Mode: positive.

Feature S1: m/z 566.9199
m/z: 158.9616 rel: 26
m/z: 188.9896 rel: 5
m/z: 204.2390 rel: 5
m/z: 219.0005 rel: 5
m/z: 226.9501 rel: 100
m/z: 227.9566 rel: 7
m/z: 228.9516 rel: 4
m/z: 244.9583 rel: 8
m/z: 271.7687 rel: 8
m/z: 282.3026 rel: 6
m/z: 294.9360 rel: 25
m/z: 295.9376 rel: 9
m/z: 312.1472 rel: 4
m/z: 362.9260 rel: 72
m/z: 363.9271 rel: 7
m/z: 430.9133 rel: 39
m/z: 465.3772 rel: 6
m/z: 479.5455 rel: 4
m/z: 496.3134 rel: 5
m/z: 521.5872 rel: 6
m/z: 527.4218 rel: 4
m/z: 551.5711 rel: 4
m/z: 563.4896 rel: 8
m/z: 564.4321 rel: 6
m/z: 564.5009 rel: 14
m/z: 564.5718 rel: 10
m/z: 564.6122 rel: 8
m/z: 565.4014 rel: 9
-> Reads as inorganic or metal-containing ion. This scan alone may not settle the call. Observed at 12.1 min.

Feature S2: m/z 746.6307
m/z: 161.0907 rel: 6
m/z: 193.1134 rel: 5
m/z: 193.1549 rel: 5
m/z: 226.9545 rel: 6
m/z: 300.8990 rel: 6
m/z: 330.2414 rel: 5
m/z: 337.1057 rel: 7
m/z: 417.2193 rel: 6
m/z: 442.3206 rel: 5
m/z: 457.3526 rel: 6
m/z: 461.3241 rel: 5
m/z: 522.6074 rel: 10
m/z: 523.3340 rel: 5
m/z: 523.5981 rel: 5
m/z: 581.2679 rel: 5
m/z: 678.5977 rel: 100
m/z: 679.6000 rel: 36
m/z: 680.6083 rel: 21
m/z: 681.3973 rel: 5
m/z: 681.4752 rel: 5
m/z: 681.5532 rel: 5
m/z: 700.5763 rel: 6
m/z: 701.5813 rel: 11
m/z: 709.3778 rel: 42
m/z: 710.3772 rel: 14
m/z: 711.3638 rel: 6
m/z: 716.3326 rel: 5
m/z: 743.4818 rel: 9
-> Tentative composition C46H84NO6+. Observed at 12.2 min.

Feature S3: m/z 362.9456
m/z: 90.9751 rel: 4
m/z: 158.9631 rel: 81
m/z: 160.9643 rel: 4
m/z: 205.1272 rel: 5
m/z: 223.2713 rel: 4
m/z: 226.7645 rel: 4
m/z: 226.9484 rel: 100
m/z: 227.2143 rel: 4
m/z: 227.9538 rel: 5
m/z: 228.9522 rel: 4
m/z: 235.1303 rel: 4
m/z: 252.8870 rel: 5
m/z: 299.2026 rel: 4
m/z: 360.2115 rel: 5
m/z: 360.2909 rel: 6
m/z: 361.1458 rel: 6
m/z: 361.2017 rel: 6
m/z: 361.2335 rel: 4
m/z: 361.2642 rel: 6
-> Reads as inorganic or metal-containing ion. Observed at 12.2 min.

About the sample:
Organism: Cyanobacteria
Mass spectrometer: maXis
Preparation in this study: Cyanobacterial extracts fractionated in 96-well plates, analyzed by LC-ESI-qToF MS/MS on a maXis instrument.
Sample metadata: method: LC-ESI-qToF MS/MS, maXis
Study: Cyanobacteria
